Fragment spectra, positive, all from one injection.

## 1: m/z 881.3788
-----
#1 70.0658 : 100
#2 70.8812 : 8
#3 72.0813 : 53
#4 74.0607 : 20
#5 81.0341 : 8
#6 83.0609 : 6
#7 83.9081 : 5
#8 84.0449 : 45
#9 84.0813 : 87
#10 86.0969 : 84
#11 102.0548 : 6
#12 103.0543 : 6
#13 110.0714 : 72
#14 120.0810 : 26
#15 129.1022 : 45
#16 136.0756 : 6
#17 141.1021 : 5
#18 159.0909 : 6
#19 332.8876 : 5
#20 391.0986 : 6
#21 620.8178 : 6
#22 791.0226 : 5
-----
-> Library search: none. No formula scored well. Fragments with one fitting formula: 120.0810 C8H10N+, 110.0714 C5H8N3+, 103.0543 C8H7+, 102.0548 C4H8NO2+, 86.0969 C5H12N+, 84.0813 C5H10N+, 84.0449 C4H6NO+, 83.0609 C4H7N2+, 81.0341 C5H5O+, 74.0607 C3H8NO+, 72.0813 C4H10N+, 70.0658 C4H8N+. It comes off at 6.2 min.

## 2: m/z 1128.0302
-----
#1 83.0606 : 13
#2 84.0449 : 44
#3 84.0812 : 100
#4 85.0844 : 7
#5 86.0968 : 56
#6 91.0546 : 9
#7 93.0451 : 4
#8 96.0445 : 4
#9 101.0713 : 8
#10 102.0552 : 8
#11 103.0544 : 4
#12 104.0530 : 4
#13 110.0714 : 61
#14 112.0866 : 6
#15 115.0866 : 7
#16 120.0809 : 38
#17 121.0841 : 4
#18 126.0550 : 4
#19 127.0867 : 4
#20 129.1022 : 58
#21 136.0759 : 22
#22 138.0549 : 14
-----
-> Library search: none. No formula scored well. Fragments with one fitting formula: 136.0759 C8H10NO+, 120.0809 C8H10N+, 115.0866 C5H11N2O+, 112.0866 C5H10N3+, 110.0714 C5H8N3+, 102.0552 C4H8NO2+, 101.0713 C4H9N2O+, 91.0546 C7H7+, 86.0968 C5H12N+, 84.0812 C5H10N+, 84.0449 C4H6NO+, 83.0606 C4H7N2+. It comes off at 6.1 min.

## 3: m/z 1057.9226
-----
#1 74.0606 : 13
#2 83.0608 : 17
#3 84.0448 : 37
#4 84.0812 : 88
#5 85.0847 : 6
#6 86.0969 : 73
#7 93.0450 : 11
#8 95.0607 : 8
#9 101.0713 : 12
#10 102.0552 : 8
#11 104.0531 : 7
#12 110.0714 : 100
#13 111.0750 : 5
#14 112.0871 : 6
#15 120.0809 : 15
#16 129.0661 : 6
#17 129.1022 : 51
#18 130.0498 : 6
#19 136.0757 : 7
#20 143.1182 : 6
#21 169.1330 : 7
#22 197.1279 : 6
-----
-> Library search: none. No formula scored well. Fragments with one fitting formula: 143.1182 C7H15N2O+, 130.0498 C5H8NO3+, 129.0661 C5H9N2O2+, 120.0809 C8H10N+, 112.0871 C5H10N3+, 110.0714 C5H8N3+, 102.0552 C4H8NO2+, 101.0713 C4H9N2O+, 95.0607 C5H7N2+, 93.0450 C5H5N2+, 86.0969 C5H12N+, 84.0812 C5H10N+, 84.0448 C4H6NO+, 83.0608 C4H7N2+, 74.0606 C3H8NO+. It comes off at 6.1 min.

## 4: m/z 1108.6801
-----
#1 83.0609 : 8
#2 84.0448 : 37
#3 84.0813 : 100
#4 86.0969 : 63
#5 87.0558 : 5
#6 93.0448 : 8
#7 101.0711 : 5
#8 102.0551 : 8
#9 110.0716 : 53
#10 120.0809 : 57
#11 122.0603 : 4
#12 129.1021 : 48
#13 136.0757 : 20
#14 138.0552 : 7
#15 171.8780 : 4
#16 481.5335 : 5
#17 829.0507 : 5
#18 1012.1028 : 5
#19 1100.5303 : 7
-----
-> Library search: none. No formula scored well. Fragments with one fitting formula: 138.0552 C7H8NO2+, 120.0809 C8H10N+, 110.0716 C5H8N3+, 102.0551 C4H8NO2+, 93.0448 C5H5N2+, 87.0558 C3H7N2O+, 86.0969 C5H12N+, 84.0813 C5H10N+, 84.0448 C4H6NO+, 83.0609 C4H7N2+. It comes off at 6.2 min.

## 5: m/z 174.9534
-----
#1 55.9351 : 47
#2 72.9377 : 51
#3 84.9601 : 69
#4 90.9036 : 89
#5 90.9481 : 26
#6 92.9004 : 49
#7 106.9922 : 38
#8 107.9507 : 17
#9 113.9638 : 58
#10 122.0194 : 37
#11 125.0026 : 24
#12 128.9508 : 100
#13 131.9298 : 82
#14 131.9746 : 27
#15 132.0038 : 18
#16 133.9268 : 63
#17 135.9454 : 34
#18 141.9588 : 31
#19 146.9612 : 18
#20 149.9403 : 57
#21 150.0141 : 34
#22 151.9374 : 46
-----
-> Likely inorganic or metal-containing ion. Confidence 0.80. It comes off at 6.7 min.

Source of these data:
Organism: Mus musculus
Acquired on: Q Exactive
Study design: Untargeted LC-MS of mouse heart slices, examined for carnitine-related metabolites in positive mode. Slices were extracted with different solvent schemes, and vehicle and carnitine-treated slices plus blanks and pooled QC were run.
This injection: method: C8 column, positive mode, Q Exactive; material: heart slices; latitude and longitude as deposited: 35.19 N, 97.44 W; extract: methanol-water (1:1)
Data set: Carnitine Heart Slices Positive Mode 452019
Keywords: Positive Polarity, C8 Column, Mice, Carnitine, Heart Slices, LCMS
